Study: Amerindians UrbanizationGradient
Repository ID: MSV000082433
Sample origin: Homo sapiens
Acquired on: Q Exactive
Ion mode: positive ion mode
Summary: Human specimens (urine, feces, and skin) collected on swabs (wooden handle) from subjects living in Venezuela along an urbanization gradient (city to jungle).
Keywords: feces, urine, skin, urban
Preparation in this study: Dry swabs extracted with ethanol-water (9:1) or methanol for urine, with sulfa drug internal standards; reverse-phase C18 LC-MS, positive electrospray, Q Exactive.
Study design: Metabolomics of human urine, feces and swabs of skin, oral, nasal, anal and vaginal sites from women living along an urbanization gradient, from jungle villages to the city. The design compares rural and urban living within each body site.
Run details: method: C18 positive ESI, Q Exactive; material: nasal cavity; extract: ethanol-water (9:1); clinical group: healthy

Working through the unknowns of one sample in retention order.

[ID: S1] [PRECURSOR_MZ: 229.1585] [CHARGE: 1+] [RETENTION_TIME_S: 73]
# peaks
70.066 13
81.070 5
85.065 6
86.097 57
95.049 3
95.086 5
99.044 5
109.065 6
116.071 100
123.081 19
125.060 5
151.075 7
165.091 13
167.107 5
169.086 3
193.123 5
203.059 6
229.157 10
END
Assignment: Low-mass fragments fit 95.086 C7H11+, 85.065 C5H9O+, 81.070 C6H9+.

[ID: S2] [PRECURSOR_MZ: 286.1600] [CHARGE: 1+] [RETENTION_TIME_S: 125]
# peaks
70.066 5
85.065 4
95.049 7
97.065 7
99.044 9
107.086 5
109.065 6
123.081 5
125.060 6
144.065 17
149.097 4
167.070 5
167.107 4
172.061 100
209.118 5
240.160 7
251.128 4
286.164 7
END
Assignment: Low-mass fragments fit 125.060 C7H9O2+, 97.065 C6H9O+.

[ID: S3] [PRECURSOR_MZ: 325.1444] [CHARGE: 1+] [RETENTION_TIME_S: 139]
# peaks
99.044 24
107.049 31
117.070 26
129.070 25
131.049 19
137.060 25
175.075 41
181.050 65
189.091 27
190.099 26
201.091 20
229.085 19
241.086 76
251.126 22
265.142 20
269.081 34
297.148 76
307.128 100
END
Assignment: C20H21O4+; most likely C20H20O4 as [M+H]+. No structure assigned.
Peak formulas, by exact mass: 99.044: C5H7O2+; 107.049: C7H7O+; 117.070: C9H9+; 129.070: C10H9+; 131.049: C9H7O+; 137.060: C8H9O2+; 175.075: C11H11O2+; 181.050: C9H9O4+; 189.091: C12H13O2+; 190.099: C12H14O2+•; 201.091: C13H13O2+; 241.086: C15H13O3+ loss of C5H8O; 269.081: C16H13O4+ loss of C4H8; 297.148: C19H21O3+ loss of CO
